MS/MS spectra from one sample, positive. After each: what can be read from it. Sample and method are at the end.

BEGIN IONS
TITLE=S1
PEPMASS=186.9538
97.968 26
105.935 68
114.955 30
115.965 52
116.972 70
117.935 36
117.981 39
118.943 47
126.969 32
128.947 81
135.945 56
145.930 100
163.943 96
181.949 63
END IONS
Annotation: Reads as inorganic or metal-containing ion. Elutes at 15.0 min.

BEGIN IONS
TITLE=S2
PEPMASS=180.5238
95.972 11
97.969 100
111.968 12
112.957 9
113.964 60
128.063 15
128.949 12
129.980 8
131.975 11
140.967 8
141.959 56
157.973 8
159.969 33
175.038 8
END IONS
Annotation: Reads as inorganic or metal-containing ion. Elutes at 15.0 min.

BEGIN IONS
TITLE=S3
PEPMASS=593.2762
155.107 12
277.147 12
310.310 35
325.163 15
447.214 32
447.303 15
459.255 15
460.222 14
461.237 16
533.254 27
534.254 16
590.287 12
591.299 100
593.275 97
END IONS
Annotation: Neutral losses: C2H4O2 to 533.254. Small ions: 155.107 C9H15O2+. Elutes at 13.8 min.

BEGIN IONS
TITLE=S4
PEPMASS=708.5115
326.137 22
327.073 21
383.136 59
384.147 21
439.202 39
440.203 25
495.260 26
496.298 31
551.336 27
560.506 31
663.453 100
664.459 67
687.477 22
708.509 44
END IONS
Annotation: Neutral losses: C2H7N to 663.453. Elutes at 14.1 min.

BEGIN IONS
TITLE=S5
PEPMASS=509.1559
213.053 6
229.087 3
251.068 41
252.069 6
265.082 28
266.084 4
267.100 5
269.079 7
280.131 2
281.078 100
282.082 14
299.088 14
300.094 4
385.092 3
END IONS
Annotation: Likely formula C29H26O7 ([M+Na]+, ion C29H26NaO7+). This scan alone may not settle the call. Elutes at 15.0 min.
Annotated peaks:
  213.053 C11H10NaO3+
  251.068 C14H12NaO3+
  265.082 C15H14NaO3+
  269.079 C14H14NaO4+
  281.078 C15H14NaO4+
  299.088 C15H16NaO5+

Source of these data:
Source: Citrus sinensis
MS platform: maXis 4G
Preparation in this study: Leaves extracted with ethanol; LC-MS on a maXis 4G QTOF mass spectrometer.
Material: leaf
Method: maXis 4G LC-MS
Extract: ethanol
Title: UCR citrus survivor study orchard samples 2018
